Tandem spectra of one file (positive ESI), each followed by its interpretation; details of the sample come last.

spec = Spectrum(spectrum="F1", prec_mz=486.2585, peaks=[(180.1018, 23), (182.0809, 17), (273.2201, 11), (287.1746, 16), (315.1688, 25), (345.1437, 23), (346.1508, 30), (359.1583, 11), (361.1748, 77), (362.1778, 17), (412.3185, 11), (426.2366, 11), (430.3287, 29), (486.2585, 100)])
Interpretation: C26H36N3O6+; most likely C26H35N3O6 as [M+H]+. No structure assigned. This scan alone may not settle the call. Confidence 0.71. It comes off at 6.0 min.
Peaks:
  m/z 180.1018 C10H14NO2+
  m/z 182.0809 C9H12NO3+
  m/z 287.1746 C17H23N2O2+
  m/z 315.1688 C18H23N2O3+
  m/z 345.1437 C18H21N2O5+
  m/z 346.1508 C18H22N2O5+•
  m/z 359.1583 C19H23N2O5+
  m/z 361.1748 C19H25N2O5+
  m/z 426.2366 C24H32N3O4+
  m/z 486.2585 C26H36N3O6+ precursor

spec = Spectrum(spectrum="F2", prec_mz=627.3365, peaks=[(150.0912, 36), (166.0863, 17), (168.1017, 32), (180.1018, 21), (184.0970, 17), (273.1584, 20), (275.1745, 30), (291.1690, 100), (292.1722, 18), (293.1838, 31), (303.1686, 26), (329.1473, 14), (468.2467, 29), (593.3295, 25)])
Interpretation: C33H47N4O8+; most likely C33H46N4O8 as [M+H]+. No structure assigned. Class: Tetrapyrroles and derivatives. Confidence 0.89. It comes off at 5.7 min.
Peaks:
  m/z 150.0912 C9H12NO+
  m/z 166.0863 C9H12NO2+
  m/z 168.1017 C9H14NO2+
  m/z 180.1018 C10H14NO2+
  m/z 184.0970 C9H14NO3+
  m/z 273.1584 C16H21N2O2+
  m/z 275.1745 C16H23N2O2+
  m/z 291.1690 C16H23N2O3+

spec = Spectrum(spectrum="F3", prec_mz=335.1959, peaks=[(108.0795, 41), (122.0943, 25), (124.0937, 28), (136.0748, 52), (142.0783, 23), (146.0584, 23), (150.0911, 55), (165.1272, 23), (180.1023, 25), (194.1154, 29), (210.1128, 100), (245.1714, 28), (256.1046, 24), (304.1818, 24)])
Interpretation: Best ion formula, uncertain: C18H27N2O4+. Confidence 0.86. It comes off at 5.7 min.
Peaks:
  m/z 136.0748 C8H10NO+
  m/z 142.0783 C11H10+•
  m/z 150.0911 C9H12NO+
  m/z 165.1272 C11H17O+
  m/z 180.1023 C10H14NO2+
  m/z 210.1128 C11H16NO3+

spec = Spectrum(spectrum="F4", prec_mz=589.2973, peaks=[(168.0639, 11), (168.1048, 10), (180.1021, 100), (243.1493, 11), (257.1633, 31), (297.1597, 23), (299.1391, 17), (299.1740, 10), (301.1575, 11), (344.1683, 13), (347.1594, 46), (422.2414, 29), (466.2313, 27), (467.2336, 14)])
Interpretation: C33H41N4O6+; most likely C33H40N4O6 as [M+H]+. No structure assigned. Class: Tetrapyrroles and derivatives. Confidence 0.75. It comes off at 6.3 min.
Peaks:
  m/z 180.1021 C10H14NO2+
  m/z 243.1493 C15H19N2O+
  m/z 257.1633 C16H21N2O+
  m/z 297.1597 C18H21N2O2+
  m/z 299.1391 C17H19N2O3+
  m/z 299.1740 C18H23N2O2+
  m/z 344.1683 C14H24N4O6+•
  m/z 347.1594 C18H23N2O5+
  m/z 466.2313 C26H32N3O5+
  m/z 467.2336 C30H31N2O3+
Structure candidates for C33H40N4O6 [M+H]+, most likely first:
  C=CC1=C(C)C(CC2=NC(=Cc3[nH]c(CC4NC(=O)C(C)=C4CC)c(C)c3CCC(=O)O)C(CCC(=O)O)=C2C)NC1=O (0.30)
  C=CC1=C(C)C(=O)NC1Cc1[nH]c(Cc2[nH]c3c(c2C)C(=O)CC3=C2NC(C(=O)O)C(C)C2CCC(=O)O)c(CC)c1C (0.03)
  other (0.67)

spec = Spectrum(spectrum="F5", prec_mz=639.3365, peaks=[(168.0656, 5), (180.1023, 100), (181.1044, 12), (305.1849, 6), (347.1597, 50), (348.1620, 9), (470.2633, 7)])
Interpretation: C34H47N4O8+; most likely C34H46N4O8 as [M+H]+. No structure assigned. Confidence 0.77. It comes off at 6.1 min.
Peaks:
  m/z 168.0656 C8H10NO3+
  m/z 180.1023 C10H14NO2+
  m/z 305.1849 C17H25N2O3+
  m/z 347.1597 C18H23N2O5+
  m/z 470.2633 C26H36N3O5+

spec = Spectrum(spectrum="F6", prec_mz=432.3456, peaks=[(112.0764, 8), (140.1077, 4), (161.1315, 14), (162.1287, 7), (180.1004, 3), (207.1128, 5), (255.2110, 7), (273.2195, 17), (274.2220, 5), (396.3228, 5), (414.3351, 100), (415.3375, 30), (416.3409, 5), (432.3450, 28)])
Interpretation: [M+H]+ of C27H45NO3; a weak lead is CC1CNC2C(C)C3C(CC4C5CCC6CC(O)CCC6(C)C5CCC43C)OC2(O)C1 or something close to it. Class: Steroids and steroid derivatives. Confidence 0.50. It comes off at 5.8 min.
Peaks:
  m/z 112.0764 C6H10NO+
  m/z 161.1315 C12H17+
  m/z 162.1287 C11H16N+
  m/z 255.2110 C19H27+
  m/z 273.2195 C19H29O+
  m/z 414.3351 C27H44NO2+
  m/z 432.3450 C27H46NO3+ precursor
Structure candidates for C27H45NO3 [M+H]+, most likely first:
  CC1CNC2C(C)C3C(CC4C5CCC6CC(O)CCC6(C)C5CCC43C)OC2(O)C1 (0.32)
  CC1CNC2(CC1O)OC1CC3C4CCC5CC(O)CCC5(C)C4CCC3(C)C1C2C (0.06)
  Peimine, CC1CCC2N(C1)CC1C3CC4C(CC(O)C5CC(O)CCC54C)C3CCC1C2(C)O (0.03)
  other (0.59)

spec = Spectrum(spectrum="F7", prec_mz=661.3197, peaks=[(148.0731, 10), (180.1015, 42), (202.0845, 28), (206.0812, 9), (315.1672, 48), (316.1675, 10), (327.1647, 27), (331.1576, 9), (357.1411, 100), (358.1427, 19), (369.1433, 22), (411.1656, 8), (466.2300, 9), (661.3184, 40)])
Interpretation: C34H46N4NaO8+; most likely C34H46N4O8 as [M+Na]+. No structure assigned. Class: Tetrapyrroles and derivatives. This scan alone may not settle the call. Confidence 0.73. It comes off at 6.1 min.
Peaks:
  m/z 148.0731 C7H11NNaO+
  m/z 180.1015 C10H14NO2+
  m/z 202.0845 C10H13NNaO2+
  m/z 206.0812 C11H12NO3+
  m/z 466.2300 C24H33N3NaO5+
  m/z 661.3184 C34H46N4NaO8+ precursor

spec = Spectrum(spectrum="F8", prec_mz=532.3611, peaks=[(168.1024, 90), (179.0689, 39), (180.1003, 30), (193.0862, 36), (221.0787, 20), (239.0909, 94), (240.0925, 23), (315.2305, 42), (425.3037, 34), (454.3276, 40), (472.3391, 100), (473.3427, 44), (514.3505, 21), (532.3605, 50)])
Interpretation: Mass differences fit H2O to 514.3505, C2H4O2 to 472.3391. It comes off at 6.4 min.

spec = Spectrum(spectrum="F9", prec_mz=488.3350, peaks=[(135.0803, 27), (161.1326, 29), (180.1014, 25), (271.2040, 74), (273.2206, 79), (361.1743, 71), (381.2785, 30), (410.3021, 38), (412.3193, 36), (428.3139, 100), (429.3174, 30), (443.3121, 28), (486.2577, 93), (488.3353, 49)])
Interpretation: C29H46NO5+; most likely C29H45NO5 as [M+H]+. No structure assigned. Class: Steroids and steroid derivatives. Confidence 0.88. It comes off at 5.9 min.
Peaks:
  m/z 135.0803 C9H11O+
  m/z 161.1326 C12H17+
  m/z 180.1014 C10H14NO2+
  m/z 271.2040 C19H27O+
  m/z 273.2206 C19H29O+
  m/z 381.2785 C26H37O2+
  m/z 410.3021 C24H42O5+•
  m/z 412.3193 C27H42NO2+
  m/z 428.3139 C27H42NO3+
  m/z 488.3353 C29H46NO5+ precursor
Structure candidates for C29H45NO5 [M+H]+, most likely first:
  CC(=O)OC1CCC2(C)C(CCC3C2CCC2(C)C3CC3OC4(OCC(C)CC4=NO)C(C)C32)C1 (0.14)
  CC(=O)OC1CCC2(C)C(CCC3C2CCC2(C)C3CC3OC4(CC(C)CO4)C(=NO)C(C)C32)C1 (0.04)
  other (0.82)

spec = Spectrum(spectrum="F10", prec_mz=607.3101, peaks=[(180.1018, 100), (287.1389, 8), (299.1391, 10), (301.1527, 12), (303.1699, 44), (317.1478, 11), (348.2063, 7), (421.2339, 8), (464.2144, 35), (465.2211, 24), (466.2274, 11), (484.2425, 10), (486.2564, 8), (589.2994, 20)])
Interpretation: C33H43N4O7+; most likely C33H42N4O7 as [M+H]+. No structure assigned. Class: Tetrapyrroles and derivatives. Confidence 0.90. It comes off at 5.8 min.
Peaks:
  m/z 180.1018 C10H14NO2+
  m/z 287.1389 C16H19N2O3+
  m/z 299.1391 C17H19N2O3+
  m/z 303.1699 C17H23N2O3+
  m/z 348.2063 C22H26N3O+
  m/z 421.2339 C22H33N2O6+
  m/z 465.2211 C30H29N2O3+
  m/z 484.2425 C26H34N3O6+
  m/z 486.2564 C26H36N3O6+
  m/z 589.2994 C33H41N4O6+

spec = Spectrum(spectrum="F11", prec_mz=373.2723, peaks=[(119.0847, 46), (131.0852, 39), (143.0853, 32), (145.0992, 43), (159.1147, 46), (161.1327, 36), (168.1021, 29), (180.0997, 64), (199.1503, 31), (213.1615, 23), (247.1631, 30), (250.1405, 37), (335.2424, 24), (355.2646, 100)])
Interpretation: Ion formula C24H37O3+; adduct and structure open. Much of the strong signal is not assigned to this ion. It comes off at 6.0 min.

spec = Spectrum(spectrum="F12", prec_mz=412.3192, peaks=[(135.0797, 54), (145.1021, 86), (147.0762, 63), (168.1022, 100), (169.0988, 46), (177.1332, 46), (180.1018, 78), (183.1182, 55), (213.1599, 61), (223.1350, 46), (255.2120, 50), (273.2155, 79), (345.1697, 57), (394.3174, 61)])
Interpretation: Best ion formula, uncertain: C27H42NO2+. Much of the strong signal is not assigned to this ion. It comes off at 5.8 min.

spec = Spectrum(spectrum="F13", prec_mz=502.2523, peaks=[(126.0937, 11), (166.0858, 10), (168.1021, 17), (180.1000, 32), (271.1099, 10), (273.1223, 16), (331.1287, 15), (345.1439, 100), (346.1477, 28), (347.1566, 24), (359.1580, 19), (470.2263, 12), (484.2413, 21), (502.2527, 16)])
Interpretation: C26H36N3O7+; most likely C26H35N3O7 as [M+H]+. No structure assigned. This scan alone may not settle the call. Confidence 0.76. It comes off at 5.7 min.
Peaks:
  m/z 166.0858 C9H12NO2+
  m/z 168.1021 C9H14NO2+
  m/z 273.1223 C15H17N2O3+
  m/z 331.1287 C17H19N2O5+
  m/z 345.1439 C18H21N2O5+
  m/z 359.1580 C19H23N2O5+
  m/z 470.2263 C25H32N3O6+
  m/z 484.2413 C26H34N3O6+
  m/z 502.2527 C26H36N3O7+ precursor

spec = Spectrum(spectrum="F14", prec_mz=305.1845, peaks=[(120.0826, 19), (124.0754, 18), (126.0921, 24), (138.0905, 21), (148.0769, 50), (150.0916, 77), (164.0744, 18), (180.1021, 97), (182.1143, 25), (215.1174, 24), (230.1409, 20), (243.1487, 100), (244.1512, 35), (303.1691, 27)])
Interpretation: C17H25N2O3+; most likely C17H24N2O3 as [M+H]+. No structure assigned. This scan alone may not settle the call. Confidence 0.90. It comes off at 6.2 min.
Peaks:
  m/z 124.0754 C7H10NO+
  m/z 126.0921 C7H12NO+
  m/z 138.0905 C8H12NO+
  m/z 148.0769 C9H10NO+
  m/z 150.0916 C9H12NO+
  m/z 180.1021 C10H14NO2+
  m/z 215.1174 C13H15N2O+
  m/z 230.1409 C14H18N2O+•
  m/z 243.1487 C15H19N2O+

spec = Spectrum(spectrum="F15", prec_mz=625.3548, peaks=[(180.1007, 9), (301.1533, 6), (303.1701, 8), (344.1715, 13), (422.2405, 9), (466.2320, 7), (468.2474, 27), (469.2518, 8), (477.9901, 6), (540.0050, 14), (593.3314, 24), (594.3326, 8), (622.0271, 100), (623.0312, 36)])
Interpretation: Best ion formula, uncertain: C34H49N4O7+. This scan alone may not settle the call. Much of the strong signal is not assigned to this ion. It comes off at 5.7 min.

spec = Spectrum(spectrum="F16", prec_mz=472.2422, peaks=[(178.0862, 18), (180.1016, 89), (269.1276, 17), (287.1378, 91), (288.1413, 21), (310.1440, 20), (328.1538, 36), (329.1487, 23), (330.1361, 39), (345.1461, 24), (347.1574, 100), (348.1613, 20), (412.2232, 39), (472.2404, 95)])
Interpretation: C25H34N3O6+; most likely C25H33N3O6 as [M+H]+. No structure assigned. Class: Tetrapyrroles and derivatives. This scan alone may not settle the call. Confidence 0.86. It comes off at 5.6 min.
Peaks:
  m/z 178.0862 C10H12NO2+
  m/z 180.1016 C10H14NO2+
  m/z 269.1276 C16H17N2O2+
  m/z 287.1378 C16H19N2O3+
  m/z 310.1440 C19H20NO3+
  m/z 328.1538 C19H22NO4+
  m/z 329.1487 C18H21N2O4+
  m/z 330.1361 C18H20NO5+
  m/z 412.2232 C23H30N3O4+
  m/z 472.2404 C25H34N3O6+ precursor

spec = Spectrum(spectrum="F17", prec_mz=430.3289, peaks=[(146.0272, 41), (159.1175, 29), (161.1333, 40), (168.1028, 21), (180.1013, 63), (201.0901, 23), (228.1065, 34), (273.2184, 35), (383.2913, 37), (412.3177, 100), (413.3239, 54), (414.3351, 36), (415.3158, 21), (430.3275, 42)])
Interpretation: Best ion formula, uncertain: C27H44NO3+. It comes off at 6.0 min.

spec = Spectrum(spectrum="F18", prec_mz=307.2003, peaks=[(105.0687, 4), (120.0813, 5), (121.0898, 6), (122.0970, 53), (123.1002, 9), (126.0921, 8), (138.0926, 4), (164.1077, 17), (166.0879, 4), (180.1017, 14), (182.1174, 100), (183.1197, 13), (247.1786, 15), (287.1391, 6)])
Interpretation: Best ion formula, uncertain: C17H27N2O3+. Confidence 0.51. It comes off at 5.8 min.
Peaks:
  m/z 105.0687 C8H9+
  m/z 120.0813 C8H10N+
  m/z 122.0970 C8H12N+
  m/z 126.0921 C7H12NO+
  m/z 164.1077 C10H14NO+
  m/z 180.1017 C10H14NO2+
  m/z 182.1174 C10H16NO2+

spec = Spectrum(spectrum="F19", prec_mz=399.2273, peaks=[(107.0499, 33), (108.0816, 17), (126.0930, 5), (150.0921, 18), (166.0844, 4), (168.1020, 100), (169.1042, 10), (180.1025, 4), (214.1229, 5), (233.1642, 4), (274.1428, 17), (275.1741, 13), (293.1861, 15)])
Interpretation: C23H31N2O4+; most likely C23H30N2O4 as [M+H]+. No structure assigned. Confidence 0.84. It comes off at 5.9 min.
Peaks:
  m/z 107.0499 C7H7O+
  m/z 108.0816 C7H10N+
  m/z 150.0921 C9H12NO+
  m/z 168.1020 C9H14NO2+
  m/z 180.1025 C10H14NO2+
  m/z 214.1229 C14H16NO+
  m/z 233.1642 C14H21N2O+
  m/z 274.1428 C16H20NO3+
  m/z 275.1741 C16H23N2O2+
  m/z 293.1861 C16H25N2O3+

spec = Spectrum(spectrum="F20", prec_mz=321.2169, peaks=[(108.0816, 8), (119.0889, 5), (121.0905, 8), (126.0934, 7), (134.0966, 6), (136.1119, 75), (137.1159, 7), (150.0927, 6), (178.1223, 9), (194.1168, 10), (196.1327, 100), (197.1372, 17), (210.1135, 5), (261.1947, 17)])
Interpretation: Best ion formula, uncertain: C18H29N2O3+. Confidence 0.81. It comes off at 5.9 min.
Peaks:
  m/z 108.0816 C7H10N+
  m/z 134.0966 C9H12N+
  m/z 136.1119 C9H14N+
  m/z 150.0927 C9H12NO+
  m/z 178.1223 C11H16NO+
  m/z 194.1168 C11H16NO2+
  m/z 196.1327 C11H18NO2+
  m/z 210.1135 C11H16NO3+
  m/z 261.1947 C16H25N2O+

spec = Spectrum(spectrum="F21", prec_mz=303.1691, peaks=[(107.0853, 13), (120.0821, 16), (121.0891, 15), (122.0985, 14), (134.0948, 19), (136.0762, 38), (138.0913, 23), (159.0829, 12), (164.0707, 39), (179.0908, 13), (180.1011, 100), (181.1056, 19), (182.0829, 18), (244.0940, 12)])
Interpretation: C17H23N2O3+; most likely C17H22N2O3 as [M+H]+. No structure assigned. This scan alone may not settle the call. Confidence 0.77. It comes off at 5.8 min.
Peaks:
  m/z 107.0853 C8H11+
  m/z 121.0891 C8H11N+•
  m/z 136.0762 C8H10NO+
  m/z 138.0913 C8H12NO+
  m/z 164.0707 C9H10NO2+
  m/z 180.1011 C10H14NO2+
  m/z 182.0829 C12H10N2+•

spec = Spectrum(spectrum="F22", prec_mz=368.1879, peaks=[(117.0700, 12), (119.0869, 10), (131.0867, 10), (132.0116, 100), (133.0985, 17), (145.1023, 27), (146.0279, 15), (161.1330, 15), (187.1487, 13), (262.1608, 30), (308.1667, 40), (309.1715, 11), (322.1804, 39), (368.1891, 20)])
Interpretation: C19H30NO4S+; most likely C19H29NO4S as [M+H]+. No structure assigned. Confidence 0.88. It comes off at 6.4 min.
Peaks:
  m/z 117.0700 C9H9+
  m/z 119.0869 C9H11+
  m/z 131.0867 C10H11+
  m/z 132.0116 C4H6NO2S+
  m/z 145.1023 C11H13+
  m/z 146.0279 C5H8NO2S+
  m/z 161.1330 C12H17+
  m/z 187.1487 C14H19+
  m/z 308.1667 C17H26NO2S+
  m/z 368.1891 C19H30NO4S+ precursor

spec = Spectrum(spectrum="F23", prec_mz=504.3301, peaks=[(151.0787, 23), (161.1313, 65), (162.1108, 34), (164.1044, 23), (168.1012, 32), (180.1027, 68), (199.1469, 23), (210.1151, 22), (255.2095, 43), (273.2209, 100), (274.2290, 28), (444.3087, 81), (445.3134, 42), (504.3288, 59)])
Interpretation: Best ion formula, uncertain: C29H46NO6+. Confidence 0.83. It comes off at 6.2 min.
Peaks:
  m/z 168.1012 C9H14NO2+
  m/z 180.1027 C10H14NO2+
  m/z 199.1469 C15H19+
  m/z 255.2095 C19H27+
  m/z 273.2209 C19H29O+
  m/z 274.2290 C19H30O+•
  m/z 444.3087 C27H42NO4+
  m/z 504.3288 C29H46NO6+ precursor

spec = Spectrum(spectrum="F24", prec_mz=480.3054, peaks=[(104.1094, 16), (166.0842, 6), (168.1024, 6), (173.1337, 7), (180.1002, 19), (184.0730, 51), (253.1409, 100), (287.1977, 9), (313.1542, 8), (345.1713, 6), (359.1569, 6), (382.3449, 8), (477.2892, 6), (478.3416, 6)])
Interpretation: Ion formula C23H47NO7P+; adduct and structure open. This scan alone may not settle the call. It comes off at 6.1 min.

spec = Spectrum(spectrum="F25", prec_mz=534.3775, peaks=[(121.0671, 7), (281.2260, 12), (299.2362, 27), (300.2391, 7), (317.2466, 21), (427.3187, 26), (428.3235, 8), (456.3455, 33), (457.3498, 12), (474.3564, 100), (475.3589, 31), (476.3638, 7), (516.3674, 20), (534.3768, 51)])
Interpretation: C31H52NO6+; most likely C31H51NO6 as [M+H]+. No structure assigned. Confidence 0.73. It comes off at 6.0 min.
Peaks:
  m/z 281.2260 C21H29+
  m/z 299.2362 C21H31O+
  m/z 317.2466 C21H33O2+
  m/z 427.3187 C28H43O3+
  m/z 456.3455 C29H46NO3+
  m/z 474.3564 C29H48NO4+
  m/z 516.3674 C31H50NO5+
  m/z 534.3768 C31H52NO6+ precursor

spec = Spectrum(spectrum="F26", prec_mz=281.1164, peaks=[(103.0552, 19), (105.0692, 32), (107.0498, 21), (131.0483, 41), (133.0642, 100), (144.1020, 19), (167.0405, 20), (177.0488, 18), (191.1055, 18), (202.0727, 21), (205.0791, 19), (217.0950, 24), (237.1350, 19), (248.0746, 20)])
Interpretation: C18H17O3+; most likely C18H16O3 as [M+H]+. No structure assigned. Much of the strong signal is not assigned to this ion. It comes off at 5.8 min.

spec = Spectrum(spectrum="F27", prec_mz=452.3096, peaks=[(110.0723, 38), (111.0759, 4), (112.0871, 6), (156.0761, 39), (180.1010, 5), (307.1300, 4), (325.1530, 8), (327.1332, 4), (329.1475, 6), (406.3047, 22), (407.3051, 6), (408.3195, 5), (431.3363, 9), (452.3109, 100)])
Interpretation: Best ion formula, uncertain: C24H42N3O5+. Confidence 0.57. It comes off at 5.7 min.
Peaks:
  m/z 110.0723 C5H8N3+
  m/z 112.0871 C5H10N3+
  m/z 156.0761 C6H10N3O2+
  m/z 180.1010 C10H14NO2+
  m/z 406.3047 C23H40N3O3+
  m/z 408.3195 C23H42N3O3+
  m/z 452.3109 C24H42N3O5+ precursor

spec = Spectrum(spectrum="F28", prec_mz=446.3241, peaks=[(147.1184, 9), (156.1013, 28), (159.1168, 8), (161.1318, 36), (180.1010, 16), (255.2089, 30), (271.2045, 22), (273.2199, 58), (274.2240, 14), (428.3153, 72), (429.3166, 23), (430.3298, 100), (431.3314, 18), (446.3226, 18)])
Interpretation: Ion formula C27H44NO4+; adduct and structure open. Class: Steroids and steroid derivatives. Confidence 1.00. It comes off at 5.6 min.
Peaks:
  m/z 156.1013 C8H14NO2+
  m/z 159.1168 C12H15+
  m/z 161.1318 C12H17+
  m/z 180.1010 C10H14NO2+
  m/z 255.2089 C19H27+
  m/z 271.2045 C19H27O+
  m/z 273.2199 C19H29O+
  m/z 428.3153 C27H42NO3+
  m/z 446.3226 C27H44NO4+ precursor

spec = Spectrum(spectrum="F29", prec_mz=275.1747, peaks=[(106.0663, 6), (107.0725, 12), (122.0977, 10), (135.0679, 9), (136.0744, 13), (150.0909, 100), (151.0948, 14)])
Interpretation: Tentative formulas, best first: C16H23N2O2+ 0.60. The first would be C16H22N2O2 as [M+H]+. If C16H23N2O2+: fragments: 150.0909 C9H12NO+, 122.0977 C8H12N+, 106.0663 C7H8N+. It comes off at 6.0 min.

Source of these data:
Sample origin: Homo sapiens
Mass spectrometer: maXis
This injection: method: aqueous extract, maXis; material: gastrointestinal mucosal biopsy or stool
Project: Human dataset
